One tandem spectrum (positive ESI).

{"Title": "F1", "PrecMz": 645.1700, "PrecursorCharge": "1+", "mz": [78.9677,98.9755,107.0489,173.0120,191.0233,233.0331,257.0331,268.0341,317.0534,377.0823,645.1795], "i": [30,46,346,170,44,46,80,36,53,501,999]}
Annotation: Candidate ion formulas, none certain: C24H39O16P2+, score 0.45. Fragments with one fitting formula: 107.0489 C7H7O+. RT = 2.1 min

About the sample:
Organism: Cucumis melo
Instrument: Q Exactive
Preparation in this study: Radicles cut in three sections, extracted with 1 ml methanol, 2 h incubation, centrifuged. Q Exactive with Vanquish UHPLC, C18 Kinetex column, water/acetonitrile with 0.1% formic acid, positive mode data-dependent MS/MS.
Treatment: Bacillus subtilis pks mutant
Time: 5 days after seed treatment
Extract: methanol
Material: radicle section (root)
Root section: extremo
Study: Roots metabolome analysis bacteria
Tags: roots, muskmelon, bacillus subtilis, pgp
